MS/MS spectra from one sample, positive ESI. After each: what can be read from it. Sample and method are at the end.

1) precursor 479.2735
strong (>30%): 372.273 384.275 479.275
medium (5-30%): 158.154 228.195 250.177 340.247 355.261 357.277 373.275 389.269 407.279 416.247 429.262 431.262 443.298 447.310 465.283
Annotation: The ion is C25H39N2O7+. A better scan would help confirm this. RT = 296 s

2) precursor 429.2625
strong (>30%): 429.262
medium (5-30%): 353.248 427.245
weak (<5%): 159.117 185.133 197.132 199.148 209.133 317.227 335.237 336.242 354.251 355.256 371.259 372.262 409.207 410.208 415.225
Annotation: The ion is C24H38NaO5+. RT = 290 s

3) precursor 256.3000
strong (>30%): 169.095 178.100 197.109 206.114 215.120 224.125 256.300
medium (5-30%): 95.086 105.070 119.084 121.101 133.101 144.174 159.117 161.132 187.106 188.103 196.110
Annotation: The ion is C17H38N+. A better scan would help confirm this. Some main peaks are unassigned, so the spectrum may be mixed. RT = 331 s

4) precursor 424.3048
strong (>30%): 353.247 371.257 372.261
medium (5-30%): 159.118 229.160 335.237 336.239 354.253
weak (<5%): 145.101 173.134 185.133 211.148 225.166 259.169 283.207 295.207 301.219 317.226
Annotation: Likely 3-Dehydrocholic acid, CC(CCC(=O)O)C1CCC2C3C(O)CC4CC(=O)CCC4(C)C3CC(O)C12C or a close isomer (C24H38O5, [M+NH4]+). Likely class: Steroids and steroid derivatives. RT = 306 s.
Peak assignments: 371.257 C24H35O3+ loss of 2 H2O + NH3; 353.247 C24H33O2+ loss of H9NO3; 335.237 C24H31O+ loss of H11NO4; 295.207 C21H27O+ loss of C3H15NO4; 229.160 C16H21O+ loss of C8H21NO4; 185.133 C14H17+; 159.118 C12H15+; 145.101 C11H13+
Chance of each structure for C24H38O5 [M+NH4]+: 3-Dehydrocholic acid, CC(CCC(=O)O)C1CCC2C3C(O)CC4CC(=O)CCC4(C)C3CC(O)C12C (0.39); something else (0.61)

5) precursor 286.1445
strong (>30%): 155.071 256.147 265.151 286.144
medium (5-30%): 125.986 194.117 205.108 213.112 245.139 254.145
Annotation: The ion is C17H20NO3+. A better scan would help confirm this. RT = 328 s

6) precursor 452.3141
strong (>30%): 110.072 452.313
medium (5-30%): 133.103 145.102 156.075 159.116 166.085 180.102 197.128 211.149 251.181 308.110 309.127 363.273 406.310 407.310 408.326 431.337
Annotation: Likely formula C24H41N3O5 ([M+H]+, ion C24H42N3O5+). A better scan would help confirm this. RT = 261 s.
Peak assignments: 452.313 precursor; 408.326 C23H42N3O3+ loss of CO2; 406.310 C23H40N3O3+ loss of CH2O2; 211.149 C16H19+; 197.128 C10H17N2O2+; 180.102 C10H14NO2+; 166.085 C9H12NO2+; 159.116 C12H15+; 145.102 C11H13+; 133.103 C10H13+; 110.072 C5H8N3+
Chance of each structure for C24H41N3O5 [M+H]+: O=C(O)CCCCCCCCCCCCCCCCC(=O)NC(Cc1cnc[nH]1)C(=O)O (in silico) (0.11); O=C(CCCCCCCC1OC1CCCCCCCCO)NC(Cc1cnc[nH]1)C(=O)O (in silico) (0.04); something else (0.85)

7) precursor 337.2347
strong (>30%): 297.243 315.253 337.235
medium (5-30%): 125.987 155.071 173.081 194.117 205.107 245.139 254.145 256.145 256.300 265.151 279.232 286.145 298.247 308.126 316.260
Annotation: Tentative composition C20H33O4+. Possibly formed in the source. RT = 330 s

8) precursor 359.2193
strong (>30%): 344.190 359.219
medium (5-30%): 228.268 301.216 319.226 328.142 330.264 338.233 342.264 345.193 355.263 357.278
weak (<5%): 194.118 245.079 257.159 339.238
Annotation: The ion is C20H32NaO4+. A better scan would help confirm this. Some main peaks are unassigned, so the spectrum may be mixed. RT = 304 s

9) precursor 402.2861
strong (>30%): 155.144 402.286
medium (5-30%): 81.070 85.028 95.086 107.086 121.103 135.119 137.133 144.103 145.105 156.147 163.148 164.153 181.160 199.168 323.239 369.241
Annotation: Likely formula C21H39NO6 ([M+H]+, ion C21H40NO6+). RT = 271 s.
Peak assignments: 402.286 precursor; 199.168 C12H23O2+; 181.160 C12H21O+; 163.148 C12H19+; 155.144 C10H19O+; 144.103 C7H14NO2+; 137.133 C10H17+; 135.119 C10H15+; 121.103 C9H13+; 107.086 C8H11+; 95.086 C7H11+; 85.028 C4H5O2+; 81.070 C6H9+

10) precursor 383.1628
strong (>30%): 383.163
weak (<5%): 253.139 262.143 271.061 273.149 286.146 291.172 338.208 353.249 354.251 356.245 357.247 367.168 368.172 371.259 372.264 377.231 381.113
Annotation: The ion is C22H19N6O+. A better scan would help confirm this. RT = 262 s

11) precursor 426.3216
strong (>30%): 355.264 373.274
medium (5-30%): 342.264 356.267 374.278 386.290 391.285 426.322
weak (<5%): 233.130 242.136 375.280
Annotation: Likely cholic acid, CC(CCC(=O)O)C1CCC2C3C(O)CC4CC(O)CCC4(C)C3CC(O)C12C or a close isomer (C24H40O5, [M+NH4]+). Likely class: Steroids and steroid derivatives. RT = 312 s.
Peak assignments: 426.322 precursor; 391.285 C24H39O4+ loss of H2O + NH3; 386.290 C21H40NO5+ loss of C3H4; 373.274 C24H37O3+ loss of 2 H2O + NH3; 355.264 C24H35O2+ loss of H9NO3; 342.264 C19H36NO4+ loss of C5H8O
Chance of each structure for C24H40O5 [M+NH4]+: cholic acid, CC(CCC(=O)O)C1CCC2C3C(O)CC4CC(O)CCC4(C)C3CC(O)C12C (0.30); avicholic acid, CC(CCC(=O)O)C1C(O)CC2C3C(O)CC4CC(O)CCC4(C)C3CCC21C (0.09); 1,3,12-Trihydroxycholan-24-oic acid, CC(CCC(=O)O)C1CCC2C3CCC4CC(O)CC(O)C4(C)C3CC(O)C12C (0.08); Cygnocholic acid, CC(CCC(=O)O)C1CC(O)C2C3C(O)CC4CC(O)CCC4(C)C3CCC12C (0.06); 1beta,3alpha,7alpha-Trihydroxy-5beta-cholan-24-oic Acid, CC(CCC(=O)O)C1CCC2C3C(O)CC4CC(O)CC(O)C4(C)C3CCC12C (0.06); something else (0.41)

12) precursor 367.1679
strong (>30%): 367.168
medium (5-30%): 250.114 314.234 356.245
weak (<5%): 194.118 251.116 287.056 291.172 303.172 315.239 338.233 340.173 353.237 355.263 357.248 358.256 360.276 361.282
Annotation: The ion is C22H19N6+. A better scan would help confirm this. RT = 265 s

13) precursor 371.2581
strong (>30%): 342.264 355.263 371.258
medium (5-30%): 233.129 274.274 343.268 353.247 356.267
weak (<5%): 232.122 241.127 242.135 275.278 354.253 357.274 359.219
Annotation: The ion is C24H35O3+. A better scan would help confirm this. RT = 307 s

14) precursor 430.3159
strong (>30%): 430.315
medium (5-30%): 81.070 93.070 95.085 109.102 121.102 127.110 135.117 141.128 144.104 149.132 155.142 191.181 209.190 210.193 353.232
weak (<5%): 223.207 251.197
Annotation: Likely formula C23H43NO6 ([M+H]+, ion C23H44NO6+). Likely class: Fatty Acyls. RT = 299 s.
Peak assignments: 430.315 precursor; 353.232 C20H33O5+ loss of C3H11NO; 223.207 C15H27O+; 209.190 C14H25O+; 191.181 C14H23+; 155.142 C10H19O+; 149.132 C11H17+; 144.104 C7H14NO2+; 141.128 C9H17O+; 135.117 C10H15+; 121.102 C9H13+; 109.102 C8H13+; 95.085 C7H11+; 93.070 C7H9+; 81.070 C6H9+

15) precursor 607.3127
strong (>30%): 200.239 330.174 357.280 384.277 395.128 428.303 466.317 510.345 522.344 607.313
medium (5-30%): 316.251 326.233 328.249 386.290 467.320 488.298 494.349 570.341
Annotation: Tentative composition C33H43N4O7+. Likely class: Tetrapyrroles and derivatives. A better scan would help confirm this. RT = 283 s.
Peak assignments: 607.313 precursor; 395.128 C21H19N2O6+; 330.174 C19H24NO4+; 328.249 C18H34NO4+; 316.251 C17H34NO4+; 200.239 C13H30N+

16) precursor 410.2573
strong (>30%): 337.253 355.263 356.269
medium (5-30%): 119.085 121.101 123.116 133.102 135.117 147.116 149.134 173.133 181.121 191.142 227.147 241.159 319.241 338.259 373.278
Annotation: Small ions: 149.134 C11H17+. No confident formula. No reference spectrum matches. RT = 334 s

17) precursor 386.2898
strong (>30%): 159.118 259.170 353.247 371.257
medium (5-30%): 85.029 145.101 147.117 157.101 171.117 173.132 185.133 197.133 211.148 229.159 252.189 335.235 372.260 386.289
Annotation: The ion is C21H40NO5+. A better scan would help confirm this. RT = 306 s.
Peak assignments: 386.289 precursor; 211.148 C16H19+ loss of C5H21NO5; 197.133 C15H17+ loss of C6H23NO5; 185.133 C14H17+; 173.132 C13H17+; 171.117 C13H15+; 159.118 C12H15+; 157.101 C12H13+; 147.117 C11H15+; 145.101 C11H13+; 85.029 C4H5O2+

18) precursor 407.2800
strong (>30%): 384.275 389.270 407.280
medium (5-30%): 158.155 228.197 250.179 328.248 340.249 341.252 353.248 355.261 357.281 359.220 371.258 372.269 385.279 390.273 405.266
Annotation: Tentative composition C24H39O5+. RT = 294 s

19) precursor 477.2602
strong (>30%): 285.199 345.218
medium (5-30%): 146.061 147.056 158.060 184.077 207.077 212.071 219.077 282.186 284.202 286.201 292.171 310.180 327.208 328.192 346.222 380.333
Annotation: Likely formula C25H36N2O7 ([M+H]+, ion C25H37N2O7+). RT = 267 s.
Peak assignments: 345.218 C20H29N2O3+ loss of C5H8O4; 328.192 C20H26NO3+ loss of C5H11NO4; 327.208 C20H27N2O2+ loss of C5H10O5; 310.180 C20H24NO2+ loss of C5H13NO5; 285.199 C18H25N2O+ loss of C7H12O6; 284.202 C19H26NO+ loss of C6H11NO6; 282.186 C19H24NO+ loss of C6H13NO6; 219.077 C11H11N2O3+; 212.071 C13H10NO2+; 207.077 C10H11N2O3+; 184.077 C12H10NO+; 158.060 C10H8NO+; 147.056 C8H7N2O+; 146.061 C9H8NO+

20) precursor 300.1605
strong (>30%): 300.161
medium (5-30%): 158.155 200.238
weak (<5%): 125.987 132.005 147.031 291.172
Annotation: The ion is C18H22NO3+. A better scan would help confirm this. RT = 285 s

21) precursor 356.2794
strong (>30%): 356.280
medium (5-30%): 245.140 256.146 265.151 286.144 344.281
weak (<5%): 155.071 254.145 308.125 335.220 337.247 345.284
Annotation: The ion is C20H38NO4+. A better scan would help confirm this. RT = 327 s

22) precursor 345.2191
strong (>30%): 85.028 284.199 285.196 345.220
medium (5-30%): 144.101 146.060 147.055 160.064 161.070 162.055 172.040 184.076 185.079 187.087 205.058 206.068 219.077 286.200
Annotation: Likely formula C20H28N2O3 ([M+H]+, ion C20H29N2O3+). RT = 319 s.
Peak assignments: 345.220 precursor; 285.196 C18H25N2O+ loss of C2H4O2; 284.199 C19H26NO+ loss of CH3NO2; 219.077 C11H11N2O3+ loss of C9H18; 187.087 C11H11N2O+ loss of C9H18O2; 184.076 C12H10NO+ loss of C8H19NO2; 172.040 C10H6NO2+ loss of C10H23NO; 162.055 C9H8NO2+ loss of C11H21NO; 161.070 C9H9N2O+ loss of C11H20O2; 147.055 C8H7N2O+ loss of C12H22O2; 146.060 C9H8NO+ loss of C11H21NO2; 144.101 C7H14NO2+; 85.028 C4H5O2+

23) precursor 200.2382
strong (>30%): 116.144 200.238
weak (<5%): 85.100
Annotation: The ion is C13H30N+. RT = 274 s.
Peak assignments: 200.238 precursor; 116.144 C7H18N+ loss of C6H12

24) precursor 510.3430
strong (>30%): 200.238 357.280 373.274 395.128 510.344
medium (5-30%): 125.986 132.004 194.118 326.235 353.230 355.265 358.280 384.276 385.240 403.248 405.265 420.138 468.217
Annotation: Likely Thr-CA, CC(O)C(NC(=O)CCC(C)C1CCC2C3C(O)CC4CC(O)CCC4(C)C3CC(O)C12C)C(=O)O or a close isomer (C28H47NO7, [M+H]+). Likely class: Steroids and steroid derivatives. A better scan would help confirm this. RT = 281 s.
Peak assignments: 510.344 precursor; 405.265 C24H37O5+ loss of C4H11NO2; 384.276 C21H38NO5+ loss of C7H10O2; 373.274 C24H37O3+ loss of C4H11NO4; 357.280 C24H37O2+ loss of C4H11NO5; 353.230 C20H33O5+ loss of C8H15NO2; 326.235 C18H32NO4+ loss of C10H16O3; 200.238 C13H30N+; 194.118 C11H16NO2+
Chance of each structure for C28H47NO7 [M+H]+: Thr-CA, CC(O)C(NC(=O)CCC(C)C1CCC2C3C(O)CC4CC(O)CCC4(C)C3CC(O)C12C)C(=O)O (0.10); CC(CCC(=O)NC(CCO)C(=O)O)C1CCC2C3C(O)CC4CC(O)CCC4(C)C3CC(O)C12C (in silico) (0.08); something else (0.82)

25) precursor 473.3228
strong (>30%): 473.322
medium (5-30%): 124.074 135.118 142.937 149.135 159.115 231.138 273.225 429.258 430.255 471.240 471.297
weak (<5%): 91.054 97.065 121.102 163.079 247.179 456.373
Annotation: The ion is C27H46NaO5+. Another ion of the same compound would help confirm this. RT = 300 s

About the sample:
Species: Homo sapiens
MS platform: maXis
Preparation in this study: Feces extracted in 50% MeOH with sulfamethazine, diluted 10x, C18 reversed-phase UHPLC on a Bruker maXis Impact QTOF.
Sample metadata: extract: 50% methanol; treatment: no buffer; material: feces; method: C18 RP-UHPLC, Bruker maXis Impact; clinical group: HIV infection with opioid and methamphetamine addiction
Dataset: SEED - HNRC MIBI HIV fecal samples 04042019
